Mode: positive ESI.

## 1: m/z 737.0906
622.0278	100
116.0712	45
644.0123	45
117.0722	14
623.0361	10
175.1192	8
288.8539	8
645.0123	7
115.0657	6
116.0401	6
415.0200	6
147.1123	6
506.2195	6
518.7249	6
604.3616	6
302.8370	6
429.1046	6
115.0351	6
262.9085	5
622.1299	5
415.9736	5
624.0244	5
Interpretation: Low-mass fragments fit 147.1123 C6H15N2O2+, 116.0712 C5H10NO2+. No formula scored well. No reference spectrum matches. It comes off at 0.4 min.

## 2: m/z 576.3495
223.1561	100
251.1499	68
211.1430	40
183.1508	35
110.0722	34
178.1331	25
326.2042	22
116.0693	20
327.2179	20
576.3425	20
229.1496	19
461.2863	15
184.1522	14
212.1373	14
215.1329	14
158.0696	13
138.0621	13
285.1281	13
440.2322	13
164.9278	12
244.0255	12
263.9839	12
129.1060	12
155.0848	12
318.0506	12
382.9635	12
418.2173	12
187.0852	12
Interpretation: Low-mass fragments fit 116.0693 C5H10NO2+. No formula scored well. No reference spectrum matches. It comes off at 3.5 min.

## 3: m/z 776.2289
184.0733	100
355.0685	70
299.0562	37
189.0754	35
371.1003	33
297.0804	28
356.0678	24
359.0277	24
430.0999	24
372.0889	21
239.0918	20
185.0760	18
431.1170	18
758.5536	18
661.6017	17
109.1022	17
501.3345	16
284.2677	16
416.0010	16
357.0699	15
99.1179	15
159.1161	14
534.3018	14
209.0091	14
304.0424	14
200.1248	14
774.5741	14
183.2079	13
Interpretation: Low-mass fragments fit 109.1022 C8H13+, 99.1179 C7H15+. No formula scored well. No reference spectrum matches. It comes off at 10.6 min.

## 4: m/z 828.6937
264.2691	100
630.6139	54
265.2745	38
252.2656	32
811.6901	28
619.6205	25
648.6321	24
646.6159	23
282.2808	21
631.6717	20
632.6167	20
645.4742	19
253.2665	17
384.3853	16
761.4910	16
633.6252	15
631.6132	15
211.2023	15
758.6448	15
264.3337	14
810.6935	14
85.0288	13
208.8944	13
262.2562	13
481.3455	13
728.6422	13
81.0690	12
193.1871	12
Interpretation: Likely formula C48H93NO9 ([M+H]+, ion C48H94NO9+). It comes off at 12.3 min.
Fragment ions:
- m/z 81.0690 C6H9+
- m/z 85.0288 C4H5O2+
- m/z 264.2691 C18H34N+
- m/z 282.2808 C18H36NO+
- m/z 384.3853 C24H50NO2+
- m/z 619.6205 C45H79+
- m/z 630.6139 C42H80NO2+
- m/z 631.6132 C46H79+
- m/z 631.6717 C44H87O+
- m/z 632.6167 C45H78N+
- m/z 646.6159 C42H80NO3+
- m/z 648.6321 C42H82NO3+
- m/z 728.6422 C43H86NO7+
- m/z 758.6448 C44H88NO8+ loss of C4H6O
Possible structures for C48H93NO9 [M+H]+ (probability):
- CCCCCCCCCCCCCC=CC(O)C(COC1OC(CO)C(O)C(O)C1O)NC(=O)OCCCCCCCCCCCCCCCCCCCCCCC 0.08
- not listed 0.92

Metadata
Source given for the study: Homo sapiens
Mass spectrometer: maXis
Preparation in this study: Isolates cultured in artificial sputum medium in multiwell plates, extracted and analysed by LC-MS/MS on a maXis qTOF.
Run details: material: culture; medium: artificial sputum medium
Study: CF Strains ASM Media
